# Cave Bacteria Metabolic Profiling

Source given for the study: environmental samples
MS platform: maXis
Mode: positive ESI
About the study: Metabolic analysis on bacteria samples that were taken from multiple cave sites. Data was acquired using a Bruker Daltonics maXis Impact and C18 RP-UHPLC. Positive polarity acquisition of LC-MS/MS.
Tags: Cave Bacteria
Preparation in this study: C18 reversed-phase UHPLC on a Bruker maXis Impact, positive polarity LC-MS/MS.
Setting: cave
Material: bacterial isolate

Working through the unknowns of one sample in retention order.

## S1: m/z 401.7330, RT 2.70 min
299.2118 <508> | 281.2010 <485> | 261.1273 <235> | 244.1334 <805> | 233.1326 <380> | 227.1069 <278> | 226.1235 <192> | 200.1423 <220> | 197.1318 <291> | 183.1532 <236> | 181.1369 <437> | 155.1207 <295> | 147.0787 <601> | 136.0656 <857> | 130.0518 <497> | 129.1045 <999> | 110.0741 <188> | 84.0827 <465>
Low-mass fragments fit 84.0827 C5H10N+. Possible markers: 84.0827 (lysine or pipecolate immonium). Formula: undetermined. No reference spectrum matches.

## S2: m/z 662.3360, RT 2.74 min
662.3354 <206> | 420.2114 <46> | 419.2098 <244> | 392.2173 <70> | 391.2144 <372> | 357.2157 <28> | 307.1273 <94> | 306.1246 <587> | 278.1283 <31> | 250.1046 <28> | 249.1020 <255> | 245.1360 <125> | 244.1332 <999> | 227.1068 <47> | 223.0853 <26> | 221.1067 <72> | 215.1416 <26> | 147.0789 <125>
Ranked ion formulas (unconfirmed): C31H52NO14+ (96% of fragment height); C38H48NO9+ (98% of fragment height). If C31H52NO14+: fragments: 419.2098 C16H35O12+, 391.2144 C22H31O6+, 244.1332 C15H18NO2+, 227.1068 C15H15O2+, 147.0789 C10H11O+. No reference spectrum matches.

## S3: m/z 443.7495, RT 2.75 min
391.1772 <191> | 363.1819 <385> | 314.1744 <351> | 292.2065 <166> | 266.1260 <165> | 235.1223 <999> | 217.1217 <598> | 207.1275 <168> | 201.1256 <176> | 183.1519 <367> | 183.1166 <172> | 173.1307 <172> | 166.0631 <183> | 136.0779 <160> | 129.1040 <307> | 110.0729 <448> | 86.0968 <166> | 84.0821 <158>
Low-mass fragments fit 129.1040 C6H13N2O+, 86.0968 C5H12N+, 84.0821 C5H10N+. Possible markers: 86.0968 (leucine or isoleucine immonium), 84.0821 (lysine or pipecolate immonium). Formula: undetermined. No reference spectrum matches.

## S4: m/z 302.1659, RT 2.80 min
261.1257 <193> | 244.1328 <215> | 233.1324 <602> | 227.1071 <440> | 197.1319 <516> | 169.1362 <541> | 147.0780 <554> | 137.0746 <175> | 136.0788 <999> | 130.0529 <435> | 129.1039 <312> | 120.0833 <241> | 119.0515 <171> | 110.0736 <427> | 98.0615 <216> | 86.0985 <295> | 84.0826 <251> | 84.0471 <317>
Low-mass fragments fit 129.1039 C6H13N2O+, 84.0826 C5H10N+. Possible markers: 84.0826 (lysine or pipecolate immonium). Formula: undetermined. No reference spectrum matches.

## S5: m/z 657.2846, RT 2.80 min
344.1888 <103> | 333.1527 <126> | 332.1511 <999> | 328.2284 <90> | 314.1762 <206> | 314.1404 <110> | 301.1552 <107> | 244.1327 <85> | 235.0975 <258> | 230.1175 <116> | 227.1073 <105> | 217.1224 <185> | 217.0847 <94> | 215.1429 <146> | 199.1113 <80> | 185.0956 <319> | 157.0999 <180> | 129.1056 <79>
Likely formula C29H42N6O10 ([M+Na]+, ion C29H42N6NaO10+). This ion alone may not settle the call.

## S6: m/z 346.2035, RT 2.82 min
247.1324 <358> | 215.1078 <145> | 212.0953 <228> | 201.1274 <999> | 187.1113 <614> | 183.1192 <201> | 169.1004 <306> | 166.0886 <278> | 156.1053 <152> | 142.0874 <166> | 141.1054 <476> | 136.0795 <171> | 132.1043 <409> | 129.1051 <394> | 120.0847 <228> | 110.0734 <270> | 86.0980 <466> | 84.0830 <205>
Low-mass fragments fit 86.0980 C5H12N+. Possible markers: 86.0980 (leucine or isoleucine immonium). Formula: undetermined. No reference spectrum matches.

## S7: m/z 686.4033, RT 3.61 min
686.4031 <999> [C33H52N9O7+ (precursor)] | 669.3773 <129> [C33H49N8O7+ (NH3 lost)] | 574.3212 <42> | 573.3176 <129> | 556.2905 <42> | 414.2325 <41> | 413.2331 <80> | 243.1348 <41> | 229.1572 <244> | 217.1353 <56> [C13H17N2O+] | 215.1413 <62> | 197.1276 <46> | 197.1049 <140> | 183.1497 <78> [C10H19N2O+] | 169.1101 <136> | 157.1103 <55> | 155.0835 <67> [C7H11N2O2+] | 112.0876 <55> [C5H10N3+]
Tentatively CCC(C)C(NC(=O)C1CCCN1C(=O)C(Cc1ccccc1)NC(=O)C1CCCN1C(=O)CNC(=O)C(N)CCCNC(=N)N)C(=O)O or a related isomer (C33H51N9O7, [M+H]+). Likely class: Polypeptides.
Candidates for C33H51N9O7 [M+H]+, with the chance of each: CCC(C)C(NC(=O)C1CCCN1C(=O)C(Cc1ccccc1)NC(=O)C1CCCN1C(=O)CNC(=O)C(N)CCCNC(=N)N)C(=O)O, p=62%; CC(C)CC(NC(=O)C1CCCN1C(=O)C(Cc1ccccc1)NC(=O)C1CCCN1C(=O)CNC(=O)C(N)CCCNC(=N)N)C(=O)O (in silico), p=3%; something else, p=35%

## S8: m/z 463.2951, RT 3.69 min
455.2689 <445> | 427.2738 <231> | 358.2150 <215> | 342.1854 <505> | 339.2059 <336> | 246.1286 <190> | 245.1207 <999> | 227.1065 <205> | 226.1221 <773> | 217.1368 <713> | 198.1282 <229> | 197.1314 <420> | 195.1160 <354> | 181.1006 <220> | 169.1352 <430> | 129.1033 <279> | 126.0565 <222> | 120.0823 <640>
Losses from the precursor: 2 H2O to 427.2738. Formula: undetermined. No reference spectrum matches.

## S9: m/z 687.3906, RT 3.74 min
687.3913 <207> | 573.3272 <195> | 572.3253 <499> | 544.3315 <180> | 459.2401 <287> | 362.1868 <821> | 344.1856 <256> | 326.2117 <477> | 251.1538 <176> [C17H19N2+] | 249.1021 <999> [C16H13N2O+] | 245.1309 <171> | 229.1573 <893> | 223.1573 <170> | 221.1067 <334> [C15H13N2+] | 217.1370 <280> | 211.1467 <885> | 183.1518 <717> | 116.0719 <170> [C5H10NO2+]
Ion formula probably C33H51N8O8+. This scan alone may not settle the call.

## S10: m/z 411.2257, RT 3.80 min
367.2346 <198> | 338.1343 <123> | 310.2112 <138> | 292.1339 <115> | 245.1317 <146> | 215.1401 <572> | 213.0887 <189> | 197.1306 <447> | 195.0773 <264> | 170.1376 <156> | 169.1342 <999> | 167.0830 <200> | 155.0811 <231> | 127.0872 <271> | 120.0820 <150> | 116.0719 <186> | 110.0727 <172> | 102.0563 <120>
Losses from the precursor: CO2 to 367.2346. Low-mass fragments fit 116.0719 C5H10NO2+, 102.0563 C4H8NO2+. Ranked ion formulas (unconfirmed): C24H31N2O4+ (92% of fragment height). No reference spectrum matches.

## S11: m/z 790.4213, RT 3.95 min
790.4216 <856> [C41H56N7O9+ (precursor)] | 627.3573 <45> | 562.2708 <55> | 530.3018 <161> | 505.2495 <64> | 408.1950 <98> | 384.2352 <185> | 383.2327 <999> | 286.1793 <254> | 261.1257 <261> | 245.1303 <72> | 233.1315 <167> [C18H17+] | 230.1597 <85> | 229.1572 <646> | 217.1350 <87> [C13H17N2O+] | 155.0832 <116> [C7H11N2O2+] | 136.0765 <88> [C8H10NO+] | 120.0816 <112> [C8H10N+]
Tentatively CCC(C)C(NC(=O)C1CCCN1C(=O)CNC(=O)C1CCCN1C(=O)C(Cc1ccccc1)NC(=O)C1CCCN1C(=O)C(N)Cc1ccc(O)cc1)C(=O)O or a related isomer (C41H55N7O9, [M+H]+). This scan alone may not settle the call.
Candidates for C41H55N7O9 [M+H]+, with the chance of each: CCC(C)C(NC(=O)C1CCCN1C(=O)CNC(=O)C1CCCN1C(=O)C(Cc1ccccc1)NC(=O)C1CCCN1C(=O)C(N)Cc1ccc(O)cc1)C(=O)O, p=54%; something else, p=46%

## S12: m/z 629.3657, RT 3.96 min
629.3647 <184> [C32H49N6O7+ (precursor)] | 329.2249 <210> | 328.2225 <750> | 302.1497 <217> | 284.1376 <221> | 274.1551 <147> [C15H20N3O2+] | 245.1259 <225> | 244.1286 <221> [C10H18N3O4+] | 231.1710 <139> [C11H23N2O3+] | 230.1135 <158> [C9H16N3O4+] | 229.1549 <817> [C11H21N2O3+] | 217.1335 <438> [C13H17N2O+] | 211.1443 <755> [C11H19N2O2+] | 197.1276 <149> [C10H17N2O2+] | 183.1492 <999> [C10H19N2O+] | 155.0818 <744> [C7H11N2O2+] | 127.0868 <301> [C6H11N2O+] | 120.0809 <165> [C8H10N+]
Tentatively CCC(C)C(NC(=O)C1CCCN1C(=O)C(Cc1ccccc1)NC(=O)C1CCCN1C(=O)CN)C(=O)NC(C(=O)O)C(C)C or a related isomer (C32H48N6O7, [M+H]+). Likely class: Polypeptides.
Candidates for C32H48N6O7 [M+H]+, with the chance of each: CCC(C)C(NC(=O)C1CCCN1C(=O)C(Cc1ccccc1)NC(=O)C1CCCN1C(=O)CN)C(=O)NC(C(=O)O)C(C)C, p=33%; CC(C)CC(NC(=O)C1CCCN1C(=O)C(Cc1ccccc1)NC(=O)C1CCCN1C(=O)CN)C(=O)NC(C(=O)O)C(C)C (in silico), p=4%; something else, p=63%

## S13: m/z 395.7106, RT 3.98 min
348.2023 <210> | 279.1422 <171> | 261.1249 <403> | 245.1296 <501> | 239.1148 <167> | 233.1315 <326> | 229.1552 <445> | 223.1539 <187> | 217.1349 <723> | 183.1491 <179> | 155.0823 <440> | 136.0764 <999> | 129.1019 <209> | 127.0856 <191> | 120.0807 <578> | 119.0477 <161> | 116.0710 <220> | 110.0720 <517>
Low-mass fragments fit 116.0710 C5H10NO2+. Formula: undetermined. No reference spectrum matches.

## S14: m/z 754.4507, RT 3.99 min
754.4507 <127> [C39H60N7O8+ (precursor)] | 492.3151 <50> | 459.2596 <44> | 396.2662 <50> | 395.2659 <115> | 367.2715 <55> | 361.1959 <216> | 360.1927 <999> | 297.2010 <56> | 296.1970 <350> [C15H26N3O3+] | 264.1411 <63> | 263.1397 <249> [C14H19N2O3+] | 244.1295 <54> | 229.1548 <67> [C11H21N2O3+] | 215.1403 <48> [C10H19N2O3+] | 197.1296 <290> [C10H17N2O2+] | 183.1496 <52> [C10H19N2O+] | 169.1337 <124> [C9H17N2O+]
Likely formula C39H59N7O8 ([M+H]+, ion C39H60N7O8+). Likely class: Polypeptides.
Candidates for C39H59N7O8 [M+H]+, with the chance of each: CC(C)C(N)C(=O)N1CCCC1C(=O)NC(C(=O)NC(C(=O)N1CCCC1C(=O)N1CCCC1C(=O)NC(Cc1ccccc1)C(=O)O)C(C)C)C(C)C (in silico), p=12%; something else, p=88%

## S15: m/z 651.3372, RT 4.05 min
441.2546 <66> | 440.2497 <153> | 423.2249 <58> | 326.1750 <54> | 309.1473 <179> | 245.1262 <57> | 244.1293 <370> [C10H18N3O4+] | 230.1584 <104> | 230.1142 <95> [C9H16N3O4+] | 229.1555 <999> [C11H21N2O3+] | 213.1079 <57> | 212.1032 <507> [C9H14N3O3+] | 211.1433 <96> [C11H19N2O2+] | 195.0776 <123> [C9H11N2O3+] | 184.1081 <168> [C8H14N3O2+] | 183.1496 <130> [C10H19N2O+] | 167.0827 <123> [C8H11N2O2+] | 110.0711 <63> [C5H8N3+]
Likely formula C30H46N6O10 ([M+H]+, ion C30H47N6O10+). This scan alone may not settle the call.

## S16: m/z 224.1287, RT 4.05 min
224.1279 <999> [C12H18NO3+ (precursor)] | 195.0897 <301> | 194.0831 <213> [C10H12NO3+ (C2H6 lost)] | 154.0826 <81> | 153.0779 <56> | 152.1073 <159> [C9H14NO+ (C3H4O2 lost)] | 151.0980 <44> | 150.0918 <461> [C9H12NO+ (C3H6O2 lost)] | 136.0753 <106> [C8H10NO+ (C4H8O2 lost)] | 134.0591 <52> [C8H8NO+ (C4H10O2 lost)] | 122.0974 <44> [C8H12N+] | 110.0962 <71> [C7H12N+] | 110.0685 <42> | 109.0868 <40> | 109.0659 <108> [C7H9O+] | 108.0820 <100> [C7H10N+] | 96.0904 <51> | 91.0757 <46> [C4H11O2+]
Ion formula probably C12H18NO3+.

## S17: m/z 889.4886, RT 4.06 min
889.4888 <232> [C46H65N8O10+ (precursor)] | 887.4714 <38> | 628.3577 <119> | 627.3550 <310> | 530.3008 <38> | 399.2054 <44> | 384.2345 <186> | 383.2325 <999> | 365.2203 <37> | 360.1943 <76> | 337.2258 <51> | 286.1780 <107> | 263.1415 <72> | 245.1303 <91> | 235.1460 <38> | 229.1572 <311> | 217.1360 <105> [C13H17N2O+] | 155.0828 <46> [C7H11N2O2+]
Tentatively CCC(C)C(NC(=O)C1CCCN1C(=O)CNC(=O)C1CCCN1C(=O)C(Cc1ccccc1)NC(=O)C1CCCN1C(=O)C(Cc1ccc(O)cc1)NC(=O)C(N)C(C)C)C(=O)O or a related isomer (C46H64N8O10, [M+H]+). Likely class: Carboxylic acids and derivatives.
Candidates for C46H64N8O10 [M+H]+, with the chance of each: CCC(C)C(NC(=O)C1CCCN1C(=O)CNC(=O)C1CCCN1C(=O)C(Cc1ccccc1)NC(=O)C1CCCN1C(=O)C(Cc1ccc(O)cc1)NC(=O)C(N)C(C)C)C(=O)O, p=38%; something else, p=62%

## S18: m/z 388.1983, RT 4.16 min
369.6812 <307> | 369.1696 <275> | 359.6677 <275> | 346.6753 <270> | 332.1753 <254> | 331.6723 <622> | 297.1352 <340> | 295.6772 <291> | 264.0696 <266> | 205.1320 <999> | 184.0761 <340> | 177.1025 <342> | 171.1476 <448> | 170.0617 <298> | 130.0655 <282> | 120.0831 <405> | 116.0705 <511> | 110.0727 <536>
Losses from the precursor: C3H9NO2 to 297.1352. Low-mass fragments fit 116.0705 C5H10NO2+. Formula: undetermined. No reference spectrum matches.

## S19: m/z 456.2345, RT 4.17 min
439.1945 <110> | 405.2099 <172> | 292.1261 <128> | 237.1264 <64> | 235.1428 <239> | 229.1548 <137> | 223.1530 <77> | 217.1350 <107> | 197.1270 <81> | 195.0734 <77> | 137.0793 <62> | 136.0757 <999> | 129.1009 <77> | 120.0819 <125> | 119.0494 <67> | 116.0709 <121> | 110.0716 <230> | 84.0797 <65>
Low-mass fragments fit 116.0709 C5H10NO2+, 84.0797 C5H10N+. Ranked ion formulas (unconfirmed): C21H34N3O8+ (100% of fragment height). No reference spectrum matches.

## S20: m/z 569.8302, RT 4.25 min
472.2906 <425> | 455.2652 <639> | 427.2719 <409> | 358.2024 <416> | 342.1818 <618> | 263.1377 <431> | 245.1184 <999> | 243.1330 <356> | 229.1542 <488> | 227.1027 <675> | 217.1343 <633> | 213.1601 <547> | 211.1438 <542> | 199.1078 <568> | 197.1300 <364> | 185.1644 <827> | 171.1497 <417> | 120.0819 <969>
Formula: undetermined. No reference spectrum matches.

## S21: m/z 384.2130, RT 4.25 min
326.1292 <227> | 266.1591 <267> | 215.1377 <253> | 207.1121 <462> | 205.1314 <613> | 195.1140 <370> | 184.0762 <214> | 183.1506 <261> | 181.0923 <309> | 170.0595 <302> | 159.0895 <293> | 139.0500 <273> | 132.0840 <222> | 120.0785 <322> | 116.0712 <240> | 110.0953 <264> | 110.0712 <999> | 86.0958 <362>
Low-mass fragments fit 116.0712 C5H10NO2+, 86.0958 C5H12N+. Ranked ion formulas (unconfirmed): C18H30N3O6+ (83% of fragment height). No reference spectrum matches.

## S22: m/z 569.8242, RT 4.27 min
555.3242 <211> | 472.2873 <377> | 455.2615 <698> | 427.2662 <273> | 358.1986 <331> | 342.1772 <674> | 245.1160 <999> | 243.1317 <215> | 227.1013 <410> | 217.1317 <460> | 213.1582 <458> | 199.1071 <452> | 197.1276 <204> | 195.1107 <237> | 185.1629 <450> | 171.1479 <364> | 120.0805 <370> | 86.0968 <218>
Low-mass fragments fit 86.0968 C5H12N+. Possible markers: 86.0968 (leucine or isoleucine immonium). Formula: undetermined. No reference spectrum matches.

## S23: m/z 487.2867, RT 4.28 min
374.2024 <469> | 342.1791 <201> [C19H24N3O3+] | 273.1583 <466> | 245.1624 <716> | 229.1316 <412> | 215.1371 <862> [C10H19N2O3+] | 211.1417 <227> [C6H19N4O4+] | 197.1290 <223> [C10H17N2O2+] | 188.1416 <999> | 169.1332 <323> [C9H17N2O+] | 156.0767 <179> [C6H10N3O2+] | 132.0806 <340> [C9H10N+] | 120.0793 <261> [C8H10N+] | 116.0715 <303> [C5H10NO2+] | 110.0701 <409> [C5H8N3+] | 105.0695 <187> [C8H9+] | 102.0505 <203> | 101.0704 <162> [C4H9N2O+]
Likely formula C26H38N4O5 ([M+H]+, ion C26H39N4O5+). This scan alone may not settle the call.

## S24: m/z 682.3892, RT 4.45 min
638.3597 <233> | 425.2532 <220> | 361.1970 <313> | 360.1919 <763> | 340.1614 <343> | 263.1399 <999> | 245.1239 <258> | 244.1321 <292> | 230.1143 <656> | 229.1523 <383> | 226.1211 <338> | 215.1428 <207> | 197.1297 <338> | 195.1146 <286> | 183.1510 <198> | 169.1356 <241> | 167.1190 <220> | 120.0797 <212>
Low-mass fragments fit 169.1356 C9H17N2O+. Formula: undetermined. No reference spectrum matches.

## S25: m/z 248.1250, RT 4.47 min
202.1198 <367> | 189.1108 <132> | 184.1091 <390> | 161.1138 <214> | 160.1113 <999> [C11H14N+ (C3H4O3 lost)] | 155.0592 <130> | 144.0814 <235> [C10H10N+] | 143.0833 <141> | 142.0739 <149> | 130.0641 <184> [C9H8N+] | 129.0984 <158> | 128.0576 <313> | 121.0814 <130> | 120.0796 <690> [C8H10N+] | 111.0722 <227> | 110.0580 <245> | 108.0449 <132> [C6H6NO+] | 103.0525 <544> [C8H7+]
Composition C14H18NO3+; not identified further. This scan alone may not settle the call.
